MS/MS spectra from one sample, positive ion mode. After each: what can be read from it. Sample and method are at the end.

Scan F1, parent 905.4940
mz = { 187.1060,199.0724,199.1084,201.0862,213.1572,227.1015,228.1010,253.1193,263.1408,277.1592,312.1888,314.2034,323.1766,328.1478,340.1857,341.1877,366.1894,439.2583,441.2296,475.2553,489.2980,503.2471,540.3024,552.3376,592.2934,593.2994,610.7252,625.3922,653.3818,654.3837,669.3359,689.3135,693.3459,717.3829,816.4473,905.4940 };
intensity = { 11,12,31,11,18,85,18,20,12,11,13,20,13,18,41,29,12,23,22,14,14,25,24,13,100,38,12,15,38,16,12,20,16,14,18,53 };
ann = ["C8H15N2O3+","C9H7N6+","C12H13N3+•","","","","C14H14NO2+","C13H13N6+","C19H19O+","","","C10H28N5O6+","","C14H22N3O6+","","","","","","","","","","","","","","","","","","","","","C40H62N7O11+","C43H69N8O13+ precursor"]
Interpretation: Tentative composition C43H69N8O13+. (p = 0.65). RT = 4.5 min

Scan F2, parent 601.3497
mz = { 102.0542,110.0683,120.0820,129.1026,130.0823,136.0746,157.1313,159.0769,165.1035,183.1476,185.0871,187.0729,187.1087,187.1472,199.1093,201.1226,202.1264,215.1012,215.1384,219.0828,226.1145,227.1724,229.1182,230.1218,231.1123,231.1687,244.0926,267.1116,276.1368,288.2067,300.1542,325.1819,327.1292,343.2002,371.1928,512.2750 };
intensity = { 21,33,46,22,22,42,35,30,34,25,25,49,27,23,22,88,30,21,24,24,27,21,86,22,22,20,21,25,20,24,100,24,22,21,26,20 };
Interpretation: Fragments with one fitting formula: 102.0542 C4H8NO2+. RT = 4.5 min

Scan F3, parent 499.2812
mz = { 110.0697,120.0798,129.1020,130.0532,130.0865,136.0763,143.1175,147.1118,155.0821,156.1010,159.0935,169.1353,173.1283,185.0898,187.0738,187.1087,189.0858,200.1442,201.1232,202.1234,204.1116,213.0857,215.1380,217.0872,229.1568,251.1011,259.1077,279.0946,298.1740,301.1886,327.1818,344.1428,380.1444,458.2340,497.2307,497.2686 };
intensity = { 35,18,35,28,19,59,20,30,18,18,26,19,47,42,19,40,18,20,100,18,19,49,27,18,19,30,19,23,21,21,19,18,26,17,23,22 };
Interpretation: Fragments with one fitting formula: 147.1118 C6H15N2O2+, 130.0865 C6H12NO2+. RT = 4.5 min

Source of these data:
Sample origin: Mus musculus
Instrument: maXis
Preparation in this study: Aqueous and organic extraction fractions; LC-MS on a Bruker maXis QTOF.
This injection: extract: aqueous
Dataset: Mouse dataset
Accession: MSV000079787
